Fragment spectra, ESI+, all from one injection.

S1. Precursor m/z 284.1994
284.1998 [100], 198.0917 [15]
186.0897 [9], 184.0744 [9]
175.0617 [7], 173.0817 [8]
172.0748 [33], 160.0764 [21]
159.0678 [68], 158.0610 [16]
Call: Ion C19H26NO+, likely [M+H]+ of C19H25NO; structure open. Class: Quinolines and derivatives. This scan alone may not settle the call. Estimated probability 0.82. Observed at 6.2 min.
Chance of each structure for C19H25NO [M+H]+: CCCCCCCCC=Cc1cc(=O)c2ccccc2[nH]1 (in silico), p=0.11 | not listed, p=0.89
Peaks: 159.0678: C10H9NO+• | 172.0748: C11H10NO+ (loss of C8H16) | 184.0744: C12H10NO+ (loss of C7H16) | 186.0897: C12H12NO+ (loss of C7H14) | 284.1998: C19H26NO+ (precursor)

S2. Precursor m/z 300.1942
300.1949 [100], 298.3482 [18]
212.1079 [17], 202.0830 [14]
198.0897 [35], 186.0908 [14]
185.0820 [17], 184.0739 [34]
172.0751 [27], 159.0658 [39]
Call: Small ions: 159.0658 C8H7N4+. Observed at 6.5 min.

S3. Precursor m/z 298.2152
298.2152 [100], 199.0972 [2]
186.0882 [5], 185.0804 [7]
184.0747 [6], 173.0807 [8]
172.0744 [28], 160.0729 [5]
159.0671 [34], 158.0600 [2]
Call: Tentatively CCCCCCCCC=CCc1cc(=O)c2ccccc2[nH]1 or a related isomer (C20H27NO, [M+H]+). Class: Quinolines and derivatives. Estimated probability 0.53. Observed at 6.6 min.
Chance of each structure for C20H27NO [M+H]+: CCCCCCCCC=CCc1cc(=O)c2ccccc2[nH]1, p=0.53 | 2-[(E)-dec-1-enyl]-1-methylquinolin-4-one, CCCCCCCCC=Cc1cc(=O)c2ccccc2n1C, p=0.06 | 2-octyl-1-prop-1-enylquinolin-4-one, CC=Cn1c(CCCCCCCC)cc(=O)c2ccccc21, p=0.04 | not listed, p=0.37
Peaks: 158.0600: C10H8NO+ (loss of C10H20) | 159.0671: C10H9NO+• | 172.0744: C11H10NO+ (loss of C9H18) | 184.0747: C12H10NO+ (loss of C8H18) | 298.2152: C20H28NO+ (precursor)

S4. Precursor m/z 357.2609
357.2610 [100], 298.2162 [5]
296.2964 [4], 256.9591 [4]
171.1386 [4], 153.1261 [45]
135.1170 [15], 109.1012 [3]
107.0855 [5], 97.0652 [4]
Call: Ion C20H37O5+, likely [M+H]+ of C20H36O5; structure open. This scan alone may not settle the call. Estimated probability 0.72. Observed at 6.7 min.
Peaks: 97.0652: C6H9O+ | 107.0855: C8H11+ | 109.1012: C8H13+ | 135.1170: C10H15+ | 153.1261: C10H17O+ | 357.2610: C20H37O5+ (precursor)

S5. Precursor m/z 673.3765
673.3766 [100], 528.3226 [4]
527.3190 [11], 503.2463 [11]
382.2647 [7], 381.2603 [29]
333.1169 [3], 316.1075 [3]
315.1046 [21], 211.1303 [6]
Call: Tentatively Rha-Rha-C10-C10, CCCCCCCC(CC(=O)O)OC(=O)CC(CCCCCCC)OC1OC(C)C(O)C(O)C1OC1OC(C)C(O)C(O)C1O or a related isomer (C32H58O13, [M+Na]+). Class: Fatty Acyls. Estimated probability 0.67. Observed at 6.7 min.
Chance of each structure for C32H58O13 [M+Na]+: Rha-Rha-C10-C10, CCCCCCCC(CC(=O)O)OC(=O)CC(CCCCCCC)OC1OC(C)C(O)C(O)C1OC1OC(C)C(O)C(O)C1O, p=0.67 | CCCCCCCC(CC(=O)O)OC(=O)CC(CCCCCCC)OC1OC(C)C(O)C(OC2OC(C)C(O)C(O)C2O)C1O, p=0.06 | CCCCCCCC(CC(=O)O)OC(=O)CC(CCCCCCC)OC1(OC2OC(C)C(O)C(O)C2O)COC(C)C(O)C1O, p=0.05 | CCCCCC(C)C(CC(=O)O)OC(=O)CC(OC1OC(C)C(O)C(O)C1OC1OC(C)C(O)C(O)C1O)C(C)CCCCC, p=0.04 | not listed, p=0.18
Peaks: 211.1303: C10H20NaO3+ | 315.1046: C12H20NaO8+ | 333.1169: C14H21O9+ | 673.3766: C32H58NaO13+ (precursor)

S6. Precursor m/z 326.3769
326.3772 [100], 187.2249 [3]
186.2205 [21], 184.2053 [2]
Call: Likely Didecyl-dimethylammonium, CCCCCCCCCC[N+](C)(C)CCCCCCCCCC or a close isomer (C22H48N, [M]+). Class: Organonitrogen compounds. Estimated probability 0.81. Observed at 6.8 min.
Chance of each structure for C22H48N [M]+: Didecyl-dimethylammonium, CCCCCCCCCC[N+](C)(C)CCCCCCCCCC, p=0.81 | not listed, p=0.19
Peaks: 184.2053: C12H26N+ (loss of C10H22) | 186.2205: C12H28N+ (loss of C10H20) | 326.3772: C22H48N+ (precursor)

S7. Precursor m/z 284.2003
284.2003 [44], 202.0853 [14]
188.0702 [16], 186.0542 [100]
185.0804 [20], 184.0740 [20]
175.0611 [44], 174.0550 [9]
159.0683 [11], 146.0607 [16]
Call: Likely calcium adduct ion: CaC13H30N3O+. Estimated probability 0.91. Observed at 6.8 min.

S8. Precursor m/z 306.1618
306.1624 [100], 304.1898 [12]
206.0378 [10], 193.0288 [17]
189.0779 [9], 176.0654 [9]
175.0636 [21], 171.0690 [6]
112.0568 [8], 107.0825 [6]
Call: Ion formula probably C18H25ClNO+. This scan alone may not settle the call. Observed at 6.8 min.

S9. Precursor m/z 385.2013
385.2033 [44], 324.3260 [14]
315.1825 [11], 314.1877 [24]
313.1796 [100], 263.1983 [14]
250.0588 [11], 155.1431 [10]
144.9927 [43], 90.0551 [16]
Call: Ion formula probably C18H34NaO5S+. This scan alone may not settle the call. Estimated probability 0.67. Observed at 7.0 min.
Peaks: 144.9927: C3H6NaO3S+ | 155.1431: C10H19O+ | 263.1983: C15H28NaO2+ (loss of C3H6O3S) | 313.1796: C15H30NaO3S+ (loss of C3H4O2) | 385.2033: C18H34NaO5S+ (precursor)

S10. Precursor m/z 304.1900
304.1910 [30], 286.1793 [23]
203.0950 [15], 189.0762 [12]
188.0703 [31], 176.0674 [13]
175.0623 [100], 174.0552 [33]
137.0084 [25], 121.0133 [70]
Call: Ion formula probably C18H26NO3+. This scan alone may not settle the call. Estimated probability 0.90. Observed at 7.1 min.
Peaks: 174.0552: C10H8NO2+ (loss of C8H18O) | 175.0623: C10H9NO2+• | 188.0703: C11H10NO2+ (loss of C7H16O) | 286.1793: C18H24NO2+ (loss of H2O) | 304.1910: C18H26NO3+ (precursor)

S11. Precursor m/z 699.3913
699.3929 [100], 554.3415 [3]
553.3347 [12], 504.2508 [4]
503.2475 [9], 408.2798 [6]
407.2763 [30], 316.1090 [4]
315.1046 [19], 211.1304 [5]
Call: Ion C34H60NaO13+, likely [M+Na]+ of C34H60O13; structure open. Class: Fatty Acyls. Estimated probability 0.99. Observed at 7.2 min.
Chance of each structure for C34H60O13 [M+Na]+: CCCCCCCC=CC(CC(=O)O)OC(=O)CC(CCCCCCC)OC1OC(C)C(O)C(O)C1OC1OC(C)C(O)C(O)C1O (in silico), p=0.12 | not listed, p=0.88
Peaks: 211.1304: C10H20NaO3+ | 315.1046: C12H20NaO8+ | 503.2475: C24H39O11+ (loss of C10H21NaO2) | 699.3929: C34H60NaO13+ (precursor)

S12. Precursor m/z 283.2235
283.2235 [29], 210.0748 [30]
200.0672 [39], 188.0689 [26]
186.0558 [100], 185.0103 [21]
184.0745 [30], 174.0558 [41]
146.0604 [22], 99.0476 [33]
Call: No confident match or formula. Observed at 7.2 min.

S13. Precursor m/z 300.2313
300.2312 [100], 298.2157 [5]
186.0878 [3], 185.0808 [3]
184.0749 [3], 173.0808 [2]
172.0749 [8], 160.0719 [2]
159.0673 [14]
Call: Tentatively 2-Undecyl-4(1H)-quinolinone, CCCCCCCCCCCc1cc(=O)c2ccccc2[nH]1 or a related isomer (C20H29NO, [M+H]+). Class: Quinolines and derivatives. Estimated probability 0.68. Observed at 7.2 min.
Chance of each structure for C20H29NO [M+H]+: 2-Undecyl-4(1H)-quinolinone, CCCCCCCCCCCc1cc(=O)c2ccccc2[nH]1, p=0.68 | not listed, p=0.32
Peaks: 159.0673: C10H9NO+• | 172.0749: C11H10NO+ (loss of C9H20) | 300.2312: C20H30NO+ (precursor)

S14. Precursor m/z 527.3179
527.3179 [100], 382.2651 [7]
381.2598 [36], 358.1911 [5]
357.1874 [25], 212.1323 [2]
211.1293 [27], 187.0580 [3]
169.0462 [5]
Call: Likely Rha-C10-C10, CCCCCCCC(CC(=O)O)OC(=O)CC(CCCCCCC)OC1OC(C)C(O)C(O)C1O or a close isomer (C26H48O9, [M+Na]+). Class: Fatty Acyls. Estimated probability 0.81. Observed at 7.3 min.
Chance of each structure for C26H48O9 [M+Na]+: Rha-C10-C10, CCCCCCCC(CC(=O)O)OC(=O)CC(CCCCCCC)OC1OC(C)C(O)C(O)C1O, p=0.81 | not listed, p=0.19
Peaks: 169.0462: C6H10NaO4+ | 211.1293: C10H20NaO3+ | 357.1874: C16H30NaO7+ (loss of C10H18O2) | 381.2598: C20H38NaO5+ (loss of C6H10O4) | 527.3179: C26H48NaO9+ (precursor)

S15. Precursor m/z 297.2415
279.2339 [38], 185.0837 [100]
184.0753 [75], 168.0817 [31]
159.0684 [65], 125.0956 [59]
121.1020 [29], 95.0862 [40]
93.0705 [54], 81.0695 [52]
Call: Small ions: 125.0956 C8H13O+, 81.0695 C6H9+. Observed at 7.3 min.

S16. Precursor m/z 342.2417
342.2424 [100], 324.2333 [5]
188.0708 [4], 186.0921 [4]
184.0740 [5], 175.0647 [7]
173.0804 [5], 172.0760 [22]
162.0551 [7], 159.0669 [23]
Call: The ion is C22H32NO2+. This scan alone may not settle the call. Estimated probability 0.97. Observed at 7.3 min.
Peaks: 159.0669: C10H9NO+• | 162.0551: C9H8NO2+ (loss of C13H24) | 172.0760: C11H10NO+ (loss of C11H22O) | 188.0708: C11H10NO2+ (loss of C11H22) | 342.2424: C22H32NO2+ (precursor)

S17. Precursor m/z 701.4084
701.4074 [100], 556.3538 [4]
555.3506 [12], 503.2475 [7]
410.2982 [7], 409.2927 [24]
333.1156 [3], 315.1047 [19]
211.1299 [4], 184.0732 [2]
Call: Tentatively CCCCCCCCCC(CC(=O)O)OC(=O)CC(CCCCCCC)OC1OC(C)C(O)C(O)C1OC1OC(C)C(O)C(O)C1O or a related isomer (C34H62O13, [M+Na]+). Class: Fatty Acyls. Estimated probability 0.52. Observed at 7.4 min.
Chance of each structure for C34H62O13 [M+Na]+: CCCCCCCCCC(CC(=O)O)OC(=O)CC(CCCCCCC)OC1OC(C)C(O)C(O)C1OC1OC(C)C(O)C(O)C1O, p=0.38 | not listed, p=0.62
Peaks: 184.0732: C9H12O4+• | 211.1299: C10H20NaO3+ | 315.1047: C12H20NaO8+ | 503.2475: C24H39O11+ (loss of C10H23NaO2) | 701.4074: C34H62NaO13+ (precursor)

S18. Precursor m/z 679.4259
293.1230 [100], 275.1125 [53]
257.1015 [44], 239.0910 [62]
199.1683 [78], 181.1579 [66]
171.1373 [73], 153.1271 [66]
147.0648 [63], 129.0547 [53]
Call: Tentatively CCCCCCCCCC(CC(=O)OC(CCCCCCC)CC(=O)O)OC1OC(C)C(O)C(O)C1OC1OC(C)C(O)C(O)C1O or a related isomer (C34H62O13, [M+H]+). Class: Fatty Acyls. Estimated probability 0.52. Observed at 7.5 min.
Chance of each structure for C34H62O13 [M+H]+: CCCCCCCCCC(CC(=O)OC(CCCCCCC)CC(=O)O)OC1OC(C)C(O)C(O)C1OC1OC(C)C(O)C(O)C1O, p=0.18 | CCCCCCCCCC(CC(=O)O)OC(=O)CC(CCCCCCC)OC1OC(C)C(O)C(O)C1OC1OC(C)C(O)C(O)C1O, p=0.14 | not listed, p=0.68
Peaks: 129.0547: C6H9O3+ | 147.0648: C6H11O4+ | 153.1271: C10H17O+ | 171.1373: C10H19O2+ | 181.1579: C12H21O+ | 199.1683: C12H23O2+ | 239.0910: C12H15O5+ | 257.1015: C12H17O6+ | 275.1125: C12H19O7+ | 293.1230: C12H21O8+

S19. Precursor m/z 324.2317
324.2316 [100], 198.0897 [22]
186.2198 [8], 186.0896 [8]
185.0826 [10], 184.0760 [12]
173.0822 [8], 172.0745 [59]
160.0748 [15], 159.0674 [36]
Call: Ion formula probably C22H30NO+. Estimated probability 0.67. Observed at 7.5 min.
Peaks: 159.0674: C10H9NO+• | 160.0748: C10H10NO+ (loss of C12H20) | 172.0745: C11H10NO+ (loss of C11H20) | 173.0822: C11H11NO+• | 184.0760: C12H10NO+ (loss of C10H20) | 185.0826: C12H11NO+• | 198.0897: C13H12NO+ (loss of C9H18) | 324.2316: C22H30NO+ (precursor)

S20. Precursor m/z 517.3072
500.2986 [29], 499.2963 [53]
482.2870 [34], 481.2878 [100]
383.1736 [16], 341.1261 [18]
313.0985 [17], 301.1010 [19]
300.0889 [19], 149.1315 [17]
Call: Precursor loses H2O to 499.2963, 2 H2O to 481.2878. Small ions: 149.1315 C11H17+. Observed at 7.6 min.

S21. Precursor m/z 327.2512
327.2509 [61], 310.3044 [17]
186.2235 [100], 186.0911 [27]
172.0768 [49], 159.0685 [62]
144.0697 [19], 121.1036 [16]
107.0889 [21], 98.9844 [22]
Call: Ion formula probably C19H35O4+. This spectrum alone may not be enough to confirm it. Observed at 7.6 min.

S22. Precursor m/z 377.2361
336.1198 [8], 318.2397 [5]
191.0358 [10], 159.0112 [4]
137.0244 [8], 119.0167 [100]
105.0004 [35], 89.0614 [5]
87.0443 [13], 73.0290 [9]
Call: Ion formula probably C19H37O5S+. This scan alone may not settle the call. Observed at 7.6 min.

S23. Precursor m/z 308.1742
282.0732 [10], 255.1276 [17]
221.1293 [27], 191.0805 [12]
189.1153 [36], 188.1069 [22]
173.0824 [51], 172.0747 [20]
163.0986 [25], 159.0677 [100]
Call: Ion formula probably C19H22N3O+. This scan alone may not settle the call. Estimated probability 0.71. Observed at 7.6 min.
Chance of each structure for C19H21N3O [M+H]+: Cc1ccc(N=NC=C2N(C)c3c(O)cccc3C2(C)C)cc1 (in silico), p=0.07 | C#Cc1cc(CC)c(O)c(N(C)Cn2[nH]c3cc(C)ccc32)c1, p=0.06 | not listed, p=0.87
Peaks: 159.0677: C10H9NO+• | 163.0986: C10H13NO+• | 172.0747: C11H10NO+ (loss of C8H12N2) | 173.0824: C11H11NO+• | 188.1069: C12H14NO+ (loss of C7H8N2)

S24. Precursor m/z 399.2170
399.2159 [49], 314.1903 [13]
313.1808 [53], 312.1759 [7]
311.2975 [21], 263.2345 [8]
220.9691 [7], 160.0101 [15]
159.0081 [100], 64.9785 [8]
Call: Ion formula probably C24H31O5+. This scan alone may not settle the call. Observed at 7.7 min.

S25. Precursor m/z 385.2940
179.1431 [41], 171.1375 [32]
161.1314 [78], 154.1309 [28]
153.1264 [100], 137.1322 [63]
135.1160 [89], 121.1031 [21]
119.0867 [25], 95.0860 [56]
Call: Ion formula probably C22H41O5+. Estimated probability 0.72. Observed at 7.7 min.
Peaks: 95.0860: C7H11+ | 135.1160: C10H15+ | 137.1322: C10H17+ | 153.1264: C10H17O+ | 161.1314: C12H17+ | 171.1375: C10H19O2+ | 179.1431: C12H19O+

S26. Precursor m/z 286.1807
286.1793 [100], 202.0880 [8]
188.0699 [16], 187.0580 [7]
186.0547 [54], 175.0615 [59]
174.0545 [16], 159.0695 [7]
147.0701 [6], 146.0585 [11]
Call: Likely calcium adduct ion: CaC15H29NNa+. Estimated probability 0.79. Observed at 7.9 min.

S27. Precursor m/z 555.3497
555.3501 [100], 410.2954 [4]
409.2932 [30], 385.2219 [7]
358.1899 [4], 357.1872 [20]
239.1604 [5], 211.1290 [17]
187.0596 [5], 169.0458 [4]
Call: Tentatively CCCCCCCCCC(CC(=O)O)OC(=O)CC(CCCCCCC)OC1OC(C)C(O)C(O)C1O or a related isomer (C28H52O9, [M+Na]+). Class: Fatty Acyls. Estimated probability 0.52. Observed at 8.0 min.
Chance of each structure for C28H52O9 [M+Na]+: CCCCCCCCCC(CC(=O)O)OC(=O)CC(CCCCCCC)OC1OC(C)C(O)C(O)C1O, p=0.40 | CCCCCCCCCC(CC(=O)OC(CCCCCCC)CC(=O)O)OC1OC(C)C(O)C(O)C1O, p=0.15 | not listed, p=0.45
Peaks: 169.0458: C6H10NaO4+ | 187.0596: C8H11O5+ | 211.1290: C10H20NaO3+ | 239.1604: C12H24NaO3+ | 357.1872: C16H30NaO7+ (loss of C12H22O2) | 385.2219: C20H33O7+ (loss of C8H19NaO2) | 409.2932: C24H41O5+ (loss of C4H11NaO4)

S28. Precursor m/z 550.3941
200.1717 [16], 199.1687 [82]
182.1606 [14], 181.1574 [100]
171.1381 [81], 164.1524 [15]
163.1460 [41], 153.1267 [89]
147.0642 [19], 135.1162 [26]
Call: Ion C28H56NO9+, likely [M+NH4]+ of C28H52O9; structure open. Class: Fatty Acyls. Estimated probability 0.96. Observed at 8.1 min.
Chance of each structure for C28H52O9 [M+NH4]+: CCCCCCCCCC(CC(=O)O)OC(=O)CC(CCCCCCC)OC1OC(C)C(O)C(O)C1O, p=0.30 | CCCCCCCCCC(CC(=O)OC(CCCCCCC)CC(=O)O)OC1OC(C)C(O)C(O)C1O, p=0.24 | not listed, p=0.46
Peaks: 135.1162: C10H15+ | 147.0642: C6H11O4+ | 153.1267: C10H17O+ | 171.1381: C10H19O2+ | 181.1574: C12H21O+ | 199.1687: C12H23O2+

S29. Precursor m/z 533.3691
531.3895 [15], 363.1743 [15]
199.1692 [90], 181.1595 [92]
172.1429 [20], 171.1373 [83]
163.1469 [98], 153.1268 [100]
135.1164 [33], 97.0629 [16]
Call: Tentatively CCCCCCCCCC(CC(=O)OC(CCCCCCC)CC(=O)O)OC1OC(C)C(O)C(O)C1O or a related isomer (C28H52O9, [M+H]+). Class: Fatty Acyls. Estimated probability 0.52. Observed at 8.1 min.
Chance of each structure for C28H52O9 [M+H]+: CCCCCCCCCC(CC(=O)OC(CCCCCCC)CC(=O)O)OC1OC(C)C(O)C(O)C1O, p=0.26 | CCCCCCCCCC(CC(=O)O)OC(=O)CC(CCCCCCC)OC1OC(C)C(O)C(O)C1O, p=0.18 | not listed, p=0.56
Peaks: 135.1164: C10H15+ | 153.1268: C10H17O+ | 163.1469: C12H19+ | 171.1373: C10H19O2+ | 199.1692: C12H23O2+

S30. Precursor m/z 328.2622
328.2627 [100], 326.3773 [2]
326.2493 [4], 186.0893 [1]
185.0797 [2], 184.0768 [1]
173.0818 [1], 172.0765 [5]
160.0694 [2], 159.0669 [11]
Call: Ion formula probably C22H34NO+. This scan alone may not settle the call. Observed at 8.2 min.

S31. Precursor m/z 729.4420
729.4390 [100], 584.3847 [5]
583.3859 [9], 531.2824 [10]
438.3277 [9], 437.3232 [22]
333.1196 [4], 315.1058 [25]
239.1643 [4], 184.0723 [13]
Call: Precursor loses C6H10O4 to 583.3859. Observed at 8.2 min.

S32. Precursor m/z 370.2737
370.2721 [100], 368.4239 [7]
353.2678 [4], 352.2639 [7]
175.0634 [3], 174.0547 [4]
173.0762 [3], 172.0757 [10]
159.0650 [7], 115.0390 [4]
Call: Ion formula probably C24H36NO2+. This scan alone may not settle the call. Observed at 8.2 min.

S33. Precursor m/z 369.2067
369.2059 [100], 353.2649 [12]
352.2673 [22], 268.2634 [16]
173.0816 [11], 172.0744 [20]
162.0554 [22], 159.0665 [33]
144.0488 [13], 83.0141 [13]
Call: Ion formula probably C18H34NaO4S+. Another ion of the same compound would help confirm this. Observed at 8.2 min.

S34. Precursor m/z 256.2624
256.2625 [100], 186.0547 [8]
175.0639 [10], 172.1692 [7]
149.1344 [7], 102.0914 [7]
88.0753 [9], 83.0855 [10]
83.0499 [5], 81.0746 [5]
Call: Ion C16H34NO+, likely [M+H]+ of C16H33NO; structure open. Observed at 8.3 min.

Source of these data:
Sample origin: Pseudomonas aeruginosa
Mass spectrometer: impact
Preparation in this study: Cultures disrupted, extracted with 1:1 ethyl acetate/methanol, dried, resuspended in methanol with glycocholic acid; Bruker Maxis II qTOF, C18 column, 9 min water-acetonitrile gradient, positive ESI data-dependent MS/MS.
Time: 72 h
Strain: PAO1
Medium: SCFM2 artificial sputum medium
Porcine gastric mucin % w/v: 0.5
Setting: static 24-well plate, 37 C
Data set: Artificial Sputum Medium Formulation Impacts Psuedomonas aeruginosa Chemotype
